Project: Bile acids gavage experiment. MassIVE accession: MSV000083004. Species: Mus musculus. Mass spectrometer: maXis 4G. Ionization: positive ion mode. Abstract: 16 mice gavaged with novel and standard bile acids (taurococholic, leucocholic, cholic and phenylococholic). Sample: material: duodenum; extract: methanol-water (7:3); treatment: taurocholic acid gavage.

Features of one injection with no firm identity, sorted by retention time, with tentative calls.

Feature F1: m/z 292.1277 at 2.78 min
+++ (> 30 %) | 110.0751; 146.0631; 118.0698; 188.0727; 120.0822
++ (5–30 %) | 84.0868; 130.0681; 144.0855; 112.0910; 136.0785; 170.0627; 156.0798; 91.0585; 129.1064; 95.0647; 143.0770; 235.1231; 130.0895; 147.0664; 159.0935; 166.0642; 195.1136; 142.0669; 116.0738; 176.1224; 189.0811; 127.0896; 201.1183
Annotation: Ion C14H18N3O4+, likely [M+H]+ of C14H17N3O4; structure open. Some main peaks are unassigned, so the spectrum may be mixed.

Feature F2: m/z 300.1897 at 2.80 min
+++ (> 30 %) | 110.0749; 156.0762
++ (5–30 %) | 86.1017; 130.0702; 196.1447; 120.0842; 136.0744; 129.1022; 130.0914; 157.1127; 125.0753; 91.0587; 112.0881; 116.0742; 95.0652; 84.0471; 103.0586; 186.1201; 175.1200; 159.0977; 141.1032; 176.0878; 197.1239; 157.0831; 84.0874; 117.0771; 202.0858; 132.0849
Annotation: Ion formula probably C14H26N3O4+. This ion alone may not settle the call. Some main peaks are unassigned, so the spectrum may be mixed.

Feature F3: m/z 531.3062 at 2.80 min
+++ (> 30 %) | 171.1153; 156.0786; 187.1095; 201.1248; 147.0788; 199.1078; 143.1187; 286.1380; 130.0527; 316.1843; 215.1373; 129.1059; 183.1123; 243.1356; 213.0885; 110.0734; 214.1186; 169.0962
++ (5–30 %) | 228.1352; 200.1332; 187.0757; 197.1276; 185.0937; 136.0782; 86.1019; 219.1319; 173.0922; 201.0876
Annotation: Small ions: 173.0922 C7H13N2O3+, 143.1187 C7H15N2O+.

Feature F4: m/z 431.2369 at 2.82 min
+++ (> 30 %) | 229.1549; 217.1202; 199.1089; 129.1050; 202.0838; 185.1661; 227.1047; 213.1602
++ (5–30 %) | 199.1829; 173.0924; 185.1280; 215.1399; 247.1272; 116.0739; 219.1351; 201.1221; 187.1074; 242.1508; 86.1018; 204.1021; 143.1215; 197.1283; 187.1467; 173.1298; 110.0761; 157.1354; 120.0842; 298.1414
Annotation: Formula candidates: C19H32N6NaO4+ (76% of fragment height). Small ions: 173.0924 C7H13N2O3+.

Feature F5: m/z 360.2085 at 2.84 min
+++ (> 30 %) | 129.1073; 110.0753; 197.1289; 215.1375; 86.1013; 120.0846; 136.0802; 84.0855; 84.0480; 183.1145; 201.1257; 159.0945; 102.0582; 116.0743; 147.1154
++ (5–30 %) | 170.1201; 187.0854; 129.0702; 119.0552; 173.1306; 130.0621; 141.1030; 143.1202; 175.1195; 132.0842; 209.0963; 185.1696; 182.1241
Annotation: Ion formula probably C16H30N3O6+. This scan alone may not settle the call. Some main peaks are unassigned, so the spectrum may be mixed.

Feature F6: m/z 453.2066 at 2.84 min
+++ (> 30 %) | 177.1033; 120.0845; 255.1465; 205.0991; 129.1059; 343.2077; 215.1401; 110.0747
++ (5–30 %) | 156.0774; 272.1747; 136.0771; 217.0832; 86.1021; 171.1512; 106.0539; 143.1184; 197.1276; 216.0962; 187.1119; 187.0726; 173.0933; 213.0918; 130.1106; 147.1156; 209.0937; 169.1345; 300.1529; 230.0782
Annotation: Small ions: 169.1345 C9H17N2O+, 143.1184 C7H15N2O+.

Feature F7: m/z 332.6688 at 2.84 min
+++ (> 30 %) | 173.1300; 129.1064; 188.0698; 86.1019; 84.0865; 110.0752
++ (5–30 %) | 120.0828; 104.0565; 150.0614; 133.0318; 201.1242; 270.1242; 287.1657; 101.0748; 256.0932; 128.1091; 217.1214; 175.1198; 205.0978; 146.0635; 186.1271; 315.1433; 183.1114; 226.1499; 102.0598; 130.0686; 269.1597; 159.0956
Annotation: Unknown.

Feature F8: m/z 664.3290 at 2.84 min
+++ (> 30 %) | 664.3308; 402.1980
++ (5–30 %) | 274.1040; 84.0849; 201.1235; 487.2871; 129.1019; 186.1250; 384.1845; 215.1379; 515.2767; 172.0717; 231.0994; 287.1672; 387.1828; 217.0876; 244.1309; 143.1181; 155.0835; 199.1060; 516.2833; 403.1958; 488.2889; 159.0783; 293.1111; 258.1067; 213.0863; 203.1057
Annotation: Small ions: 172.0717 C6H10N3O3+, 143.1181 C7H15N2O+.

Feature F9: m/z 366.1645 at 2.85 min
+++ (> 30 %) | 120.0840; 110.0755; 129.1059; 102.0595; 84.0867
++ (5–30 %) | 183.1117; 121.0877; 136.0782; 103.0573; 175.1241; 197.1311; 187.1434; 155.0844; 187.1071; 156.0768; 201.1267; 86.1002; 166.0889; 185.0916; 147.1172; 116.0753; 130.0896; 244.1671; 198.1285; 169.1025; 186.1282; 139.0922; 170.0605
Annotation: Ion formula probably C17H24N3O6+. This scan alone may not settle the call. Some main peaks are unassigned, so the spectrum may be mixed.

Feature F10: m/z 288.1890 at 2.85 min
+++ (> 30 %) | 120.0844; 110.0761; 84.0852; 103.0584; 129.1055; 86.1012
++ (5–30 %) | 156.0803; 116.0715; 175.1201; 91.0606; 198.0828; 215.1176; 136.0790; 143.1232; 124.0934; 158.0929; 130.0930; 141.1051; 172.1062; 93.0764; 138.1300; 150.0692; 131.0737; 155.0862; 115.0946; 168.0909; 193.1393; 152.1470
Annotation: Unknown.

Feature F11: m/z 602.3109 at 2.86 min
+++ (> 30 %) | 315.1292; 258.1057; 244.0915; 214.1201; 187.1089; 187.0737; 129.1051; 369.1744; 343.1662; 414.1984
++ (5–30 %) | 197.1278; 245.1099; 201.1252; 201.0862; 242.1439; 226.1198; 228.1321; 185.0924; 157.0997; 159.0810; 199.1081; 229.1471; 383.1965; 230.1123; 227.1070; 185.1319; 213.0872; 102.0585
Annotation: Ion C25H44N7O10+, likely [M+H]+ of C25H43N7O10; structure open. This scan alone may not settle the call. Estimated probability 0.86.

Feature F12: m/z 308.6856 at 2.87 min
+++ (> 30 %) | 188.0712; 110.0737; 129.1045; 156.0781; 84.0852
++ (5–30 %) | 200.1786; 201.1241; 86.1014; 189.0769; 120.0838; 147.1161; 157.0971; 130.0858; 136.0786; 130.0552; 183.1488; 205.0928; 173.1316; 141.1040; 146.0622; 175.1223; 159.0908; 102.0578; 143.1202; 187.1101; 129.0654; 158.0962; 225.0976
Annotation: Not annotated.

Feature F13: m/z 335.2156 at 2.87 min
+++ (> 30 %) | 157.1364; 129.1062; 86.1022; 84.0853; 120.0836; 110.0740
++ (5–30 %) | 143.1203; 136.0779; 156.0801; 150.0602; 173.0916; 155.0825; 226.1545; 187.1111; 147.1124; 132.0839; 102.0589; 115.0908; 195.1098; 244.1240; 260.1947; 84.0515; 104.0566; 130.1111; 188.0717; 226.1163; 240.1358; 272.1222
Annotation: Small ions: 173.0916 C7H13N2O3+, 147.1124 C6H15N2O2+.

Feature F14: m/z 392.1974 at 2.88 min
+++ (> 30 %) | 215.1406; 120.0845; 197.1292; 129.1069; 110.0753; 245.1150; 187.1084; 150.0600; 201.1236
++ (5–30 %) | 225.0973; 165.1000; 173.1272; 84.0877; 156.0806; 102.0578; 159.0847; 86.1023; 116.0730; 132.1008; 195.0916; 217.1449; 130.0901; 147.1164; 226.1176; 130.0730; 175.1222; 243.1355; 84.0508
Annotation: Small ions: 156.0806 C11H10N+, 147.1164 C11H15+.

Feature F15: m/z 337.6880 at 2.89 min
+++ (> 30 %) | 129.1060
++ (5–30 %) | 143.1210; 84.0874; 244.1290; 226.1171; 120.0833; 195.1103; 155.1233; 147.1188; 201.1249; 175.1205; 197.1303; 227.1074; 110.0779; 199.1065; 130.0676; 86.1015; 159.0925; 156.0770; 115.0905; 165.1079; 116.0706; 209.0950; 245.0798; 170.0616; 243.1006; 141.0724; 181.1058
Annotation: Small ions: 116.0706 C5H10NO2+.
